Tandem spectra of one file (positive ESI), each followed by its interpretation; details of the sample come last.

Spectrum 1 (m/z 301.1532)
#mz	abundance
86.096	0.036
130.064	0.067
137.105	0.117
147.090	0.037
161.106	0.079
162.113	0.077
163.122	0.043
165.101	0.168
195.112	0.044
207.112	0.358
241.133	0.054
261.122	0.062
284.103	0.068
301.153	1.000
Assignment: C17H21N2O3+; most likely C17H20N2O3 as [M+H]+. No structure assigned. This scan alone may not settle the call. Confidence 0.76. It comes off at 93 s.

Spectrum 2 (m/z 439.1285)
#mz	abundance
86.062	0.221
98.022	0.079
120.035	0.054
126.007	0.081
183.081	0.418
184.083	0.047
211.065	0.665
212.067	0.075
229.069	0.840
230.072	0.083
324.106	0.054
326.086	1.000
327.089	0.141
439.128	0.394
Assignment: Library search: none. Candidate ion formulas, none certain: C21H24N2NaO5S+ (score 0.20, explains 94%); C18H23N4O7S+ (score 0.08, explains 94%). It comes off at 151 s.

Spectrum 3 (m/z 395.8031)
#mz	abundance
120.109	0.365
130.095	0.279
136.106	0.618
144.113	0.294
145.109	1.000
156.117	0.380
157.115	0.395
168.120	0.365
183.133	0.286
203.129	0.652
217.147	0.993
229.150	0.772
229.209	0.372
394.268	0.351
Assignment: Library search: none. No formula scored well. It comes off at 164 s.

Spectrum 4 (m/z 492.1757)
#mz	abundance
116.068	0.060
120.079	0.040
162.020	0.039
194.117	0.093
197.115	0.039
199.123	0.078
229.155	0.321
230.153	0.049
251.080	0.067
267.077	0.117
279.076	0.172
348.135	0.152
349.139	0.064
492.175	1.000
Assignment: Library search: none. No formula scored well. It comes off at 187 s.

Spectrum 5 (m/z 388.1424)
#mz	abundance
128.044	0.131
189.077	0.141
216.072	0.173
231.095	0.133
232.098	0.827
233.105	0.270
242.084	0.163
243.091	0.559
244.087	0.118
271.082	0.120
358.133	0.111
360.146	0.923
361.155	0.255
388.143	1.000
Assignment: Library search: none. No formula scored well. Neutral losses: CO to 360.146, CH2O to 358.133, C6H10O4 to 242.084. It comes off at 246 s.

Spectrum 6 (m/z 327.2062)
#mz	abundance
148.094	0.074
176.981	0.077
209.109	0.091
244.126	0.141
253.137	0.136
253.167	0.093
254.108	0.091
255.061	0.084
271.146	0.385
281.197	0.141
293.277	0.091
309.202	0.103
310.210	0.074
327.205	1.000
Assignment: Peaks explained: 271.146 C16H19N2O2+, 253.167 C17H21N2+. Ion formula probably C20H27N2O2+. It comes off at 259 s.

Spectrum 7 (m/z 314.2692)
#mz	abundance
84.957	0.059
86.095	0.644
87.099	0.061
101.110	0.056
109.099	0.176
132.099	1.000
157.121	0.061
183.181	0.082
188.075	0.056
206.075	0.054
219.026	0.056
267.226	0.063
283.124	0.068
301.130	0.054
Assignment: Main product ions: 157.121 C9H17O2+, 86.095 C5H12N+. C18H36NO3+; most likely C18H35NO3 as [M+H]+. No structure assigned. Much of the strong signal is not assigned to this ion. It comes off at 311 s.

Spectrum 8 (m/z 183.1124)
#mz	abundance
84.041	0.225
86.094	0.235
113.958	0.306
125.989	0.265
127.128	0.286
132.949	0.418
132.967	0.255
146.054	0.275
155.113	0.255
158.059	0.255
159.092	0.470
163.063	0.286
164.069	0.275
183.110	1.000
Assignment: Ion formula probably C9H15N2O2+. This scan alone may not settle the call. It comes off at 330 s.

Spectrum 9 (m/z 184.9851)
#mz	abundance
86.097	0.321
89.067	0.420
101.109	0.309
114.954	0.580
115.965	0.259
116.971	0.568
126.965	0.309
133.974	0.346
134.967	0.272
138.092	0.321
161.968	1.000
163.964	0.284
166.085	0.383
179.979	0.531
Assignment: Reads as inorganic or metal-containing ion. This scan alone may not settle the call. Confidence 0.78. It comes off at 430 s.

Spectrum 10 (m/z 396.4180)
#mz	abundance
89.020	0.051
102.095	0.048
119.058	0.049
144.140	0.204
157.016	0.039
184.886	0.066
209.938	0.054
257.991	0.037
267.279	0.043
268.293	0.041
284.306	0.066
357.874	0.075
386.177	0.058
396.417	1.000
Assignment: Ion formula probably C26H54NO+. This scan alone may not settle the call. It comes off at 534 s.

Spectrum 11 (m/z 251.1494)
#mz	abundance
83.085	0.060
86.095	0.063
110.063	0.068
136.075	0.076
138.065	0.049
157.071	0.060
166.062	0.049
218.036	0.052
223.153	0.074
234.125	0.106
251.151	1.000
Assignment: Ion formula probably C12H19N4O2+. This scan alone may not settle the call. Confidence 0.74. It comes off at 557 s.
Chance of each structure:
  Cyclo(histidyl-leucyl), CC(C)CC1NC(=O)C(Cc2cnc[nH]2)NC1=O as [M+H]+ 21%
  Histidinyl-Leucine, CC(C)CC(NC(=O)C(N)Cc1c[nH]cn1)C(=O)O as [M+H-H2O]+ 4%
  CCC(C)C1NC(=O)C(Cc2cnc[nH]2)NC1=O as [M+H]+ (in silico) 4%
  3-tert-butyl-6-(1H-imidazol-5-ylmethyl)piperazine-2,5-dione, CC(C)(C)C1NC(=O)C(Cc2cnc[nH]2)NC1=O as [M+H]+ 3%
  something else 68%

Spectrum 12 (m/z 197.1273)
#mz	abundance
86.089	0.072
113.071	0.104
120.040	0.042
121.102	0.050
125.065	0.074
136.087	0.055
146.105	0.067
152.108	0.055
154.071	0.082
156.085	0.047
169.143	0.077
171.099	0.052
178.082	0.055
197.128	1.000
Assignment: Ion formula probably C10H17N2O2+. This scan alone may not settle the call. It comes off at 579 s.

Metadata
Source given for the study: Escherichia coli
Acquired on: maXis 4G
Sample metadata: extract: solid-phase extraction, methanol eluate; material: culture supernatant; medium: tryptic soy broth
Data set: AMG Bloom Attack
